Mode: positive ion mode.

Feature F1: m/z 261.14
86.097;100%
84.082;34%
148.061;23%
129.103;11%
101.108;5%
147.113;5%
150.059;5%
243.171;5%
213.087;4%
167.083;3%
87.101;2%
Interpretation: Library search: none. Formula: undetermined. Fragments with one fitting formula: 147.113 C6H15N2O2+, 101.108 C5H13N2+, 86.097 C5H12N+, 84.082 C5H10N+. Often a marker: 86.097 (leucine or isoleucine immonium), 84.082 (lysine or pipecolate immonium); isomers are possible. Elutes at 12.2 min.

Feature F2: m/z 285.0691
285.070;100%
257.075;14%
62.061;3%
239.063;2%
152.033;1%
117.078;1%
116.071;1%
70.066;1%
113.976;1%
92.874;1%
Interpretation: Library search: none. Formula: undetermined. Fragments with one fitting formula: 116.071 C5H10NO2+, 70.066 C4H8N+, 62.061 C2H8NO+. Elutes at 12.3 min.

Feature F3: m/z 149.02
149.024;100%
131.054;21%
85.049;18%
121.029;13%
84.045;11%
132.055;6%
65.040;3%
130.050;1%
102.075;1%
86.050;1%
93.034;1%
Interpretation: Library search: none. Formula: undetermined. Fragments with one fitting formula: 65.040 C5H5+. Elutes at 12.4 min.

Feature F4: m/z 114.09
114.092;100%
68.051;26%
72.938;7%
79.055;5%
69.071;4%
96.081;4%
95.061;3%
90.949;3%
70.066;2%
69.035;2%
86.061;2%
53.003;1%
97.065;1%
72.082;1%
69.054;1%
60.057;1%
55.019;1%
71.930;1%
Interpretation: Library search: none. Formula: undetermined. Fragments with one fitting formula: 70.066 C4H8N+, 68.051 C4H6N+. Elutes at 12.3 min.

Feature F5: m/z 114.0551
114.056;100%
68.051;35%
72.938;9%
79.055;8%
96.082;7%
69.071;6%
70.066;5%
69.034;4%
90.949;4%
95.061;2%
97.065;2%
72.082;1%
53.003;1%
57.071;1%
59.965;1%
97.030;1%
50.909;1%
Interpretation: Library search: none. Formula: undetermined. Fragments with one fitting formula: 70.066 C4H8N+, 69.034 C4H5O+, 68.051 C4H6N+. Elutes at 12.3 min.

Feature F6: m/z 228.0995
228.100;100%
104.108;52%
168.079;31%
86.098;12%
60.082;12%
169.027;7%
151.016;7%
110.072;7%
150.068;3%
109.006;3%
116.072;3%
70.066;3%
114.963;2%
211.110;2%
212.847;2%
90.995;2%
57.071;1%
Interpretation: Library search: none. Formula: undetermined. Fragments with one fitting formula: 116.072 C5H10NO2+, 104.108 C5H14NO+, 86.098 C5H12N+. Often a marker: 104.108 (choline), 86.098 (leucine or isoleucine immonium); isomers are possible. Elutes at 12.2 min.

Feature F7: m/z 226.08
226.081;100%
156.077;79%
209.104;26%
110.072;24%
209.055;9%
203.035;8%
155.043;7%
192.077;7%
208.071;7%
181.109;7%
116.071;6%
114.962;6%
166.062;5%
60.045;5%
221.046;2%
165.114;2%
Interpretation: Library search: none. Formula: undetermined. Fragments with one fitting formula: 156.077 C6H10N3O2+, 116.071 C5H10NO2+, 60.045 C2H6NO+. Elutes at 12.4 min.

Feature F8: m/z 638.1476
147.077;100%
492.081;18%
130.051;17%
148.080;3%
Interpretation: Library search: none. Formula: undetermined. Fragments with one fitting formula: 147.077 C5H11N2O3+, 130.051 C5H8NO3+. Elutes at 12.3 min.

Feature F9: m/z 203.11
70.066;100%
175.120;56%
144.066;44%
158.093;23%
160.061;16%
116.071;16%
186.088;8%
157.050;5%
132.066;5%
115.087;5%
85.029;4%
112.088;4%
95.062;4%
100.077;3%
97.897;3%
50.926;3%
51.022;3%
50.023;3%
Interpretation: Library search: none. Formula: undetermined. Elutes at 12.3 min.

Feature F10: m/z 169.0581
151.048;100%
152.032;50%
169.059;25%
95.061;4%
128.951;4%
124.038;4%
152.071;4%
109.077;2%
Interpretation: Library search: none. Formula: undetermined. Elutes at 12.3 min.

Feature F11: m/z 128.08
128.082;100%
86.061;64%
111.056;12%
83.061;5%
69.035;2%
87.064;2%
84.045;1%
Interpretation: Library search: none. Formula: undetermined. Elutes at 12.2 min.

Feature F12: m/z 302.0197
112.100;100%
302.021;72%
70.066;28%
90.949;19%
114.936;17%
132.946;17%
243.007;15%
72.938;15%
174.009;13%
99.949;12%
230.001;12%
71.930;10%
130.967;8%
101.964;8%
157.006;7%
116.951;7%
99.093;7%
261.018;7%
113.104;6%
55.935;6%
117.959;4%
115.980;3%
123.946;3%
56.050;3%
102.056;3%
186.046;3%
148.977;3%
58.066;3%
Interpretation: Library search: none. Formula: undetermined. Fragments with one fitting formula: 99.093 C5H11N2+, 70.066 C4H8N+. Often a marker: 70.066 (proline immonium); isomers are possible. Elutes at 12.2 min.

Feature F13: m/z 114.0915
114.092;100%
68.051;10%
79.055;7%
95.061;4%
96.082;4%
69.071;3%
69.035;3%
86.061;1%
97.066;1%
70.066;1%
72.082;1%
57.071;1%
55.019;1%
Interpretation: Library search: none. Formula: undetermined. Fragments with one fitting formula: 96.082 C6H10N+, 86.061 C4H8NO+, 69.071 C5H9+, 69.035 C4H5O+, 68.051 C4H6N+. Elutes at 12.5 min.

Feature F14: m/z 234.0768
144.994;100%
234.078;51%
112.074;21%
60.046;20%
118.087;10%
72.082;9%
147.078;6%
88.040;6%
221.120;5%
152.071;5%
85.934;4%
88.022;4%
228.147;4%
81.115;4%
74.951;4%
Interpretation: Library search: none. Formula: undetermined. Fragments with one fitting formula: 88.040 C3H6NO2+, 72.082 C4H10N+, 60.046 C2H6NO+. Elutes at 12.4 min.

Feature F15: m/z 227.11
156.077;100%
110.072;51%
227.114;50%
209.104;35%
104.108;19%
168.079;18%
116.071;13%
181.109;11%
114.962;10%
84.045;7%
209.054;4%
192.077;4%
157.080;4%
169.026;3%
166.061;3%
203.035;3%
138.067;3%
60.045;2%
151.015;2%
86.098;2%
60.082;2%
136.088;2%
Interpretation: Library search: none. Formula: undetermined. Elutes at 12.4 min.

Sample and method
MS platform: Q Exactive
Study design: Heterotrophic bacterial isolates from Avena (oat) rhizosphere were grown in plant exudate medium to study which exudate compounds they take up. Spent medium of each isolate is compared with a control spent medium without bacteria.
Preparation in this study: Spent medium analysed by LC-MS/MS on a Q Exactive in positive mode.
Material: spent medium
Treatment: no bacteria (control)
Method: Q Exactive, positive mode, LC-MS/MS
Run type: medium control
Study: Avena isolates exudates uptake
